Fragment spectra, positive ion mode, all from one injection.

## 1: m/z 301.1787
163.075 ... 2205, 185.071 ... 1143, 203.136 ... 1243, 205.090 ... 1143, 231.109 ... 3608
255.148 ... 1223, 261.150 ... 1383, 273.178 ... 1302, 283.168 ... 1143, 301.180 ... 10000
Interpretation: The ion is C19H25O3+. A better scan would help confirm this. RT = 7.0 min

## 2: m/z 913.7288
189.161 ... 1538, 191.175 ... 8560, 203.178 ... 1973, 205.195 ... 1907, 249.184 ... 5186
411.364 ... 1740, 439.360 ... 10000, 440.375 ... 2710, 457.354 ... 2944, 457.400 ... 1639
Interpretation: Tentative composition C60H97O6+. A better scan would help confirm this. RT = 7.1 min

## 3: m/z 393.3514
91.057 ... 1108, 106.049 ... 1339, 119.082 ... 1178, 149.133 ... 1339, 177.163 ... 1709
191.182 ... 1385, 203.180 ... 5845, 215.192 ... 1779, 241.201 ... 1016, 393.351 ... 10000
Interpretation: The ion is C29H45+. Another ion of the same compound would help confirm this. RT = 7.1 min

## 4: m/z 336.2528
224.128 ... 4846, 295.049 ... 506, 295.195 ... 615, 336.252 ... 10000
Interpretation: Likely formula C20H33NO3 ([M+H]+, ion C20H34NO3+). Estimated probability 0.77. RT = 7.2 min.
Fragment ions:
- 224.128 C12H18NO3+
- 336.252 C20H34NO3+ (precursor)

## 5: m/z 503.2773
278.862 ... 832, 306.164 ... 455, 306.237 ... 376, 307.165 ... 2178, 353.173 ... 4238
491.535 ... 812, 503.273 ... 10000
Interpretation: Ranked ion formulas (unconfirmed): C25H44O8P+ (score 0.20, explains 73%). RT = 7.3 min

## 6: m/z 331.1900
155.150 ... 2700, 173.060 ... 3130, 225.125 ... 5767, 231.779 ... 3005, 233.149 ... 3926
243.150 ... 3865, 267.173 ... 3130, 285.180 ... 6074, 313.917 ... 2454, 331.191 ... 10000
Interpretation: Tentative composition C20H27O4+. RT = 7.5 min

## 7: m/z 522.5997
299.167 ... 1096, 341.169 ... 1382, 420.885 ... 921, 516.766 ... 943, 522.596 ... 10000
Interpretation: Tentative composition C36H76N+. RT = 7.8 min

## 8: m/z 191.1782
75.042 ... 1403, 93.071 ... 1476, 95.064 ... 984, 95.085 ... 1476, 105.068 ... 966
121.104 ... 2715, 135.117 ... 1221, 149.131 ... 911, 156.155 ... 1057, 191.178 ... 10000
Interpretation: The ion is C14H23+. A better scan would help confirm this. RT = 7.9 min

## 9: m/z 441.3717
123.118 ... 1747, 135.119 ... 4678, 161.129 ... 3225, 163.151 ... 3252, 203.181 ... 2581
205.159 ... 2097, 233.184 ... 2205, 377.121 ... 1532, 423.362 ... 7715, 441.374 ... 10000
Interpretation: The ion is C30H49O2+. RT = 7.9 min

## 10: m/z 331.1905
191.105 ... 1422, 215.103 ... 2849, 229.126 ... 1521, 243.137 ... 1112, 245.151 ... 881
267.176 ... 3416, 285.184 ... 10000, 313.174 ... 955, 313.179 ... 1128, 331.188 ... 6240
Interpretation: [M+H]+ of C20H26O4; a weak lead is Carnosol, CC(C)c1cc2c(c(O)c1O)C13CCCC(C)(C)C1CC2OC3=O or something close to it. Likely class: Prenol lipids. Estimated probability 0.56. RT = 8.1 min.
Fragment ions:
- 191.105 C12H15O2+
- 243.137 C16H19O2+ loss of C4H8O2
- 245.151 C16H21O2+ loss of C4H6O2
- 285.184 C19H25O2+ loss of CH2O2
- 313.179 C20H25O3+ loss of H2O
- 331.188 C20H27O4+ (precursor)
Chance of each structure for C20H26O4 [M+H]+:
- Carnosol, CC(C)c1cc2c(c(O)c1O)C13CCCC(C)(C)C1CC2OC3=O (25%)
- CC(C)c1cc(O)c2c(c1O)C1CC3C(C)(C)CCCC23C(=O)O1 (6%)
- CC(C)c1cc2c(c(O)c1O)C1C3CCC(C)(C)C1CC2OC3=O (5%)
- CC(C)c1cc2c(c(O)c1O)C1(C(=O)O)CCCC3(C)CC31CC2 (4%)
- something else (60%)

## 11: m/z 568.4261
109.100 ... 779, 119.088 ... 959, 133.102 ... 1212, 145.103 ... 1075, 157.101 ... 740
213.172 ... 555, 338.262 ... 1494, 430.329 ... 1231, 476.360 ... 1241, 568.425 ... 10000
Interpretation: Small ions: 157.101 C12H13+, 133.102 C10H13+. RT = 8.3 min

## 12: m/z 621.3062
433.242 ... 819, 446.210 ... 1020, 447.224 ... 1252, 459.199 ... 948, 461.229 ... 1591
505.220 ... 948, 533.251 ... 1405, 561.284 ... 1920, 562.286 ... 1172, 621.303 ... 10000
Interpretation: Tentative composition C37H41N4O5+. Estimated probability 0.52. RT = 8.3 min.
Fragment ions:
- 433.242 C22H33N4O5+
- 446.210 C31H28NO2+
- 447.224 C27H31N2O4+
- 459.199 C26H27N4O4+
- 505.220 C31H29N4O3+
- 533.251 C33H33N4O3+ loss of C4H8O2
- 561.284 C35H37N4O3+ loss of C2H4O2
- 621.303 C37H41N4O5+ (precursor)

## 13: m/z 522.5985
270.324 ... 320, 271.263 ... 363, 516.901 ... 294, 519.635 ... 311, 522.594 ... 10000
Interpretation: Tentative composition C36H76N+. RT = 8.6 min

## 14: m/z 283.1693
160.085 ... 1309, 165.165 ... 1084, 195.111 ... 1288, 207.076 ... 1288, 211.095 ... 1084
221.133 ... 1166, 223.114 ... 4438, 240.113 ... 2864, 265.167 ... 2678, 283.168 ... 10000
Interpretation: Likely formula C19H22O2 ([M+H]+, ion C19H23O2+). RT = 8.6 min

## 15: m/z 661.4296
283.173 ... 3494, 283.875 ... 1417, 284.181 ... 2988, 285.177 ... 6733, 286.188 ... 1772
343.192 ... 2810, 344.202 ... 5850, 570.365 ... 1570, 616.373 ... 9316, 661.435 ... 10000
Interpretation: Neutral losses: C2H7N to 616.373, C3H9NO2 to 570.365. RT = 8.6 min

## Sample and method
Species: Rosmarinus officinalis
Mass spectrometer: Maxis II qTOF
Study design: 3D molecular cartography of a rosemary plant, mapping metabolite distribution across plant zones and organs (leaf, stem, flower). Samples were taken from numbered zones of one plant, with solvent blanks included.
Material: stem
Method: Maxis II qTOF
Setting: plant zone 1
Study: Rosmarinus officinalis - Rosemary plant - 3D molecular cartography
Keywords: Rosmary, 3d molecular cartography
MassIVE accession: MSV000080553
